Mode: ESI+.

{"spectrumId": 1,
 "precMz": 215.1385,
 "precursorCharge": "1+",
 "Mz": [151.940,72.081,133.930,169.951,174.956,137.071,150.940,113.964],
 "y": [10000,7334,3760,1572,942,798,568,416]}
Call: Composition C10H19N2O3+; not identified further. Another ion of the same compound would help confirm this. Much of the strong signal is not assigned to this ion. Retention 415 s.

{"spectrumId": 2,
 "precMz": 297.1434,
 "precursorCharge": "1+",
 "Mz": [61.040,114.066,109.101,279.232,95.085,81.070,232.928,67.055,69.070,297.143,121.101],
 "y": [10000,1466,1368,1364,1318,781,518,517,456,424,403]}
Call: Fragments with one fitting formula: 114.066 C4H8N3O+, 109.101 C8H13+, 95.085 C7H11+, 81.070 C6H9+, 67.055 C5H7+. Tentative formulas, best first: C14H21N2O5+ (63% of fragment height). Retention 368 s.

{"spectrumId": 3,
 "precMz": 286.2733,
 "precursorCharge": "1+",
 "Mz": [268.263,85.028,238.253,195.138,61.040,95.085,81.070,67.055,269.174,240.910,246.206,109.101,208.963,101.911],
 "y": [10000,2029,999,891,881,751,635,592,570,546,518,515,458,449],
 "label": ["C17H34NO+","C4H5O2+","C16H32N+","","","C7H11+","C6H9+","C5H7+","","","","C8H13+","",""]}
Call: Likely formula C17H35NO2 ([M+H]+, ion C17H36NO2+). Estimated probability 0.86. Retention 331 s.

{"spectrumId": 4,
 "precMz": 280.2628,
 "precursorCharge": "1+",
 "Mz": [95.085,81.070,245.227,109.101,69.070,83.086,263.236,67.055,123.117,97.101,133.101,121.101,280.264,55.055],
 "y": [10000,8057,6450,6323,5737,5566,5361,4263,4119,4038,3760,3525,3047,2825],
 "label": ["C7H11+","C6H9+","C18H29+","C8H13+","C5H9+","C6H11+","C18H31O+","C5H7+","C9H15+","C7H13+","C10H13+","C9H13+","precursor","C4H7+"]}
Call: Composition C18H34NO+; not identified further. Likely class: Fatty Acyls. Estimated probability 1.00. Retention 354 s.

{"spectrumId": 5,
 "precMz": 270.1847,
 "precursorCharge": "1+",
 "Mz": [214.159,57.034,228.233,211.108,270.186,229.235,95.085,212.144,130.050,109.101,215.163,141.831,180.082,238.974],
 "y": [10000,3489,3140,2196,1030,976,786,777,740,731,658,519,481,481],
 "label": ["C15H20N+","C3H5O+","","","precursor","","C7H11+","C15H18N+","","C8H13+","","","",""]}
Call: Likely formula C18H23NO ([M+H]+, ion C18H24NO+). Estimated probability 0.79. Retention 406 s.

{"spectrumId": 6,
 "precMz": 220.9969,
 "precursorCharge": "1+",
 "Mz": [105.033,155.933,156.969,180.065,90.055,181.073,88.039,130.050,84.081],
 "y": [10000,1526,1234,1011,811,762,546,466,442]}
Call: Fragments with one fitting formula: 88.039 C3H6NO2+. Retention 459 s.

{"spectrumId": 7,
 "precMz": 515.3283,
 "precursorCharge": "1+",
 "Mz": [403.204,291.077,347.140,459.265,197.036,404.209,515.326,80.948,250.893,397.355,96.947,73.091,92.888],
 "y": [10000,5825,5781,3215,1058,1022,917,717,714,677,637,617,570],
 "label": ["C23H32O4P+","C15H16O4P+","C19H24O4P+","C27H40O4P+","C9H10O3P+","","precursor","","","","","",""]}
Call: Likely formula C31H47O4P ([M+H]+, ion C31H48O4P+). Estimated probability 0.81. Retention 520 s.

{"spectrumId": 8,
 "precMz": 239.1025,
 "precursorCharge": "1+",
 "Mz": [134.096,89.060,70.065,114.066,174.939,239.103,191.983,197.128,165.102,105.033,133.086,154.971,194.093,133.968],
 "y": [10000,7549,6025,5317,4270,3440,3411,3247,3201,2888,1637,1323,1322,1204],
 "label": ["C9H12N+","C4H9O2+","C4H8N+","","","precursor","","","C9H13N2O+","C7H5O+","","","",""]}
Call: Ion formula probably C11H15N2O4+. Estimated probability 0.83. Retention 424 s.

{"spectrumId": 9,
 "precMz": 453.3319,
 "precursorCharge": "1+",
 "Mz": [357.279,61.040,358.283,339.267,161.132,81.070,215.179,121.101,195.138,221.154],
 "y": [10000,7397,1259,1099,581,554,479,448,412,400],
 "label": ["C24H37O2+","","","C24H35O+","C12H17+","C6H9+","C16H23+","C9H13+","C12H19O2+","C14H21O2+"]}
Call: Ion formula probably C25H45N2O5+. Estimated probability 0.61. Retention 343 s.
Candidates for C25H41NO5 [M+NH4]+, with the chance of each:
CC(CCC(=O)O)C1CCC2C3C(O)CC4CC(OC(N)=O)CCC4(C)C3CCC12C (in silico) (16%)
something else (84%)

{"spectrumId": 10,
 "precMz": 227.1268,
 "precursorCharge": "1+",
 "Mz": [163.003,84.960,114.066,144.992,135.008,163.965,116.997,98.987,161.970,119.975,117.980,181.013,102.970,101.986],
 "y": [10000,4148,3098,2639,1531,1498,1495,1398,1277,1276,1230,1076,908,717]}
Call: Ion formula probably C12H19O4+. This spectrum alone may not be enough to confirm it. Much of the strong signal is not assigned to this ion. Retention 414 s.

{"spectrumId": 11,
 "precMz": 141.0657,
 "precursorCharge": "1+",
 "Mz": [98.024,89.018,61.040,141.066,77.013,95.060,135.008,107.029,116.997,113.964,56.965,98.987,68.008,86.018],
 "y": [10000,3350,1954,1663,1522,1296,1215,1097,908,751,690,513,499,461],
 "label": ["C4H4NO2+","","","precursor","C4HN2+","C5H7N2+","","","","","","","",""]}
Call: Likely formula C6H8N2O2 ([M+H]+, ion C6H9N2O2+). Estimated probability 0.73. Retention 342 s.

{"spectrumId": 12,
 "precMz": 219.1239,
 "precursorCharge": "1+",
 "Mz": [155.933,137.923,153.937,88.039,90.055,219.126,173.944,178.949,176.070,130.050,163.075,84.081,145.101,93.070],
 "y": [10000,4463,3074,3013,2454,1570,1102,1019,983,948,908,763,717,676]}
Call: Fragments with one fitting formula: 145.101 C11H13+, 84.081 C5H10N+. Retention 515 s.

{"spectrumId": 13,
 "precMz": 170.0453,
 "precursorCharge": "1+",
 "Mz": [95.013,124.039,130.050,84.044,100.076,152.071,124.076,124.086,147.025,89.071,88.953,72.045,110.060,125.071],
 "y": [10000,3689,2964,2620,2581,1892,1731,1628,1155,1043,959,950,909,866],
 "label": ["C5H3O2+","C6H6NO2+","","C4H6NO+","","","","","","","","C3H6NO+","",""]}
Call: [M+H]+ of C7H7NO4; probably N-(2-furoyl)glycine, O=C(O)CNC(=O)c1ccco1 or a near isomer. Estimated probability 0.75. Retention 339 s.
Candidates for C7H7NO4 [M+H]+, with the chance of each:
N-(2-furoyl)glycine, O=C(O)CNC(=O)c1ccco1 (50%)
something else (50%)

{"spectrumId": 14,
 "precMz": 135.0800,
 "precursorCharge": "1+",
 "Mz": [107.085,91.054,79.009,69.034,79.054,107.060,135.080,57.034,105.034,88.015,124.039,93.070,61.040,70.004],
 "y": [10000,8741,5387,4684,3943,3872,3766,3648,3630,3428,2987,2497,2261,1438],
 "label": ["C8H11+","C7H7+","","C4H5O+","C6H7+","","precursor","C3H5O+","C7H5O+","","","C7H9+","",""]}
Call: Likely formula C9H10O ([M+H]+, ion C9H11O+). Estimated probability 0.74. Retention 331 s.

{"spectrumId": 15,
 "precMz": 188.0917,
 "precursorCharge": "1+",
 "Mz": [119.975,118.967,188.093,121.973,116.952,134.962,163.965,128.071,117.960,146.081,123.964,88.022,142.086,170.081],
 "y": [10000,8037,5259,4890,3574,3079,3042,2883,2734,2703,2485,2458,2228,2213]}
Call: Ion formula probably C8H14NO4+. Much of the strong signal is not assigned to this ion. Retention 519 s.

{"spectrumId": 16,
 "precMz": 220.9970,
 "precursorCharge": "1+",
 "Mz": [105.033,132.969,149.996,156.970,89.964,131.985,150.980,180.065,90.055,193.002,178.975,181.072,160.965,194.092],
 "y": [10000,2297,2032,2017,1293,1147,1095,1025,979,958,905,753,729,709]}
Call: No confident match or formula. Retention 339 s.

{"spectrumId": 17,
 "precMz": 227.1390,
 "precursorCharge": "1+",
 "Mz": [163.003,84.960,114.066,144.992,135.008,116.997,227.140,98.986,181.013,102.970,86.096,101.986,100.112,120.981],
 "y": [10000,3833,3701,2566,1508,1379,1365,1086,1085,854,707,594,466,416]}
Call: Ion formula probably C11H19N2O3+. This spectrum alone may not be enough to confirm it. Much of the strong signal is not assigned to this ion. Retention 333 s.

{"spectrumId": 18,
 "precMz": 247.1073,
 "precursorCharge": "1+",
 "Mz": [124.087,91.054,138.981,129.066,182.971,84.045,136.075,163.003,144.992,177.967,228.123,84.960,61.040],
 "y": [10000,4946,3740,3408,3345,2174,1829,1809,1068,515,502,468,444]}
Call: Composition C13H15N2O3+; not identified further. Retention 469 s.

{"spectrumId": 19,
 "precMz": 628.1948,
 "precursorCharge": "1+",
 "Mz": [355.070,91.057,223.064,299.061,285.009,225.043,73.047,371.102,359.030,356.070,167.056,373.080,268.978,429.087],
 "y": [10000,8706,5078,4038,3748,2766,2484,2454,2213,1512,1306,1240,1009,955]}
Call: Reads as siloxane background ion. Estimated probability 0.95. Retention 518 s.

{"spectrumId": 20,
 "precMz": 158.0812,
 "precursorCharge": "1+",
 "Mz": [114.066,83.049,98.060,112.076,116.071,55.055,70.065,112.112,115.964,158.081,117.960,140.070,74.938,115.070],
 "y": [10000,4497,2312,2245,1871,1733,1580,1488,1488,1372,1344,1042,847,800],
 "label": ["","C5H7O+","C5H8NO+","C6H10NO+","C5H10NO2+","C4H7+","C4H8N+","","","precursor","","C7H10NO2+","",""]}
Call: Likely formula C7H11NO3 ([M+H]+, ion C7H12NO3+). Estimated probability 0.88. Retention 399 s.

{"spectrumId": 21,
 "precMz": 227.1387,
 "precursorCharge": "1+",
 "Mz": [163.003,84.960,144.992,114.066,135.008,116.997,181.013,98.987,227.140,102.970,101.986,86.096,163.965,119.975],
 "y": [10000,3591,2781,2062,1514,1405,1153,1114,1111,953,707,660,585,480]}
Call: Ion formula probably C11H19N2O3+. This spectrum alone may not be enough to confirm it. Much of the strong signal is not assigned to this ion. Retention 366 s.

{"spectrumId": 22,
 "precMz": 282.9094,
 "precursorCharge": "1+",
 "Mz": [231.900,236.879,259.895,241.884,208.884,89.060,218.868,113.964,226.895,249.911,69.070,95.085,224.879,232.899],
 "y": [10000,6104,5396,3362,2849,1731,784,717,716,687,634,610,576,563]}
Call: Reads as inorganic or metal-containing ion. Estimated probability 0.80. Retention 476 s.

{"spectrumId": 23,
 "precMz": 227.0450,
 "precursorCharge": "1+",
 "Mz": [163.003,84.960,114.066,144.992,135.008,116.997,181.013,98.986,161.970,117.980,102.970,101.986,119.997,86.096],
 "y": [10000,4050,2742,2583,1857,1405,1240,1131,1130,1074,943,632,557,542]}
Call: Not annotated. Retention 385 s.

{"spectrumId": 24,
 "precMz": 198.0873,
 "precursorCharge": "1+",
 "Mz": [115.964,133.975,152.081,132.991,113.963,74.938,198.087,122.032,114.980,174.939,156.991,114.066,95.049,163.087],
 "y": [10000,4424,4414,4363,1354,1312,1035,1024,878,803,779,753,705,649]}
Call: Ion formula probably C8H12N3O3+. This spectrum alone may not be enough to confirm it. Much of the strong signal is not assigned to this ion. Retention 481 s.

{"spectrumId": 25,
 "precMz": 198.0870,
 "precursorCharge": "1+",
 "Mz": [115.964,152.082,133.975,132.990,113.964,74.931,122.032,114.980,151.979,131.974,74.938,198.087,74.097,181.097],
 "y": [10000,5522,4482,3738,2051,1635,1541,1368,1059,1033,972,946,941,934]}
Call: Ion formula probably C8H12N3O3+. This scan alone may not settle the call. Much of the strong signal is not assigned to this ion. Retention 436 s.

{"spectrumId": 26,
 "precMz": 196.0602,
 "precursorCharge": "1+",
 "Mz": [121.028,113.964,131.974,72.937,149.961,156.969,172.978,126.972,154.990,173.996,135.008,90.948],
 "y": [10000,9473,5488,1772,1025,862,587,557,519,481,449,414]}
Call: Composition C9H10NO4+; not identified further. Much of the strong signal is not assigned to this ion. Retention 351 s.

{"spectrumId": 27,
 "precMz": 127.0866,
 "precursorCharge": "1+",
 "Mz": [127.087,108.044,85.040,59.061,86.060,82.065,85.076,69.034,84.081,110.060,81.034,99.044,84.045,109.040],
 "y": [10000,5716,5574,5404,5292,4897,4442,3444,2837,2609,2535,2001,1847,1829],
 "label": ["precursor","","C3H5N2O+","C2H7N2+","C4H8NO+","C5H8N+","C4H9N2+","C4H5O+","C5H10N+","C6H8NO+","C5H5O+","","C4H6NO+",""]}
Call: Composition C6H11N2O+; not identified further. Estimated probability 0.99. Retention 501 s.

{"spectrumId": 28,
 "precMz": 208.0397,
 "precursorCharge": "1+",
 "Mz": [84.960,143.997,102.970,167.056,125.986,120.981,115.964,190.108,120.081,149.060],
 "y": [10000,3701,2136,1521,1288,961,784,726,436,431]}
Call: Likely calcium adduct ion: CaC7H10N3O2+. Estimated probability 0.80. Retention 368 s.

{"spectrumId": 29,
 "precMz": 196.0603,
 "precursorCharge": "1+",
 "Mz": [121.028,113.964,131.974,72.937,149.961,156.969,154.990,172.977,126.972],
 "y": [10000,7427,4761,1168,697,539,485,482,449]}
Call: Composition C9H10NO4+; not identified further. Much of the strong signal is not assigned to this ion. Retention 392 s.

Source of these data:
Organism or sample type: Homo sapiens
MS platform: Q Exactive
Sample metadata: method: C18 RP-UHPLC, positive mode, Q Exactive; clinical group: type 1 diabetes, overweight; material: urine
Project: IIN - Seed Urine Data
MassIVE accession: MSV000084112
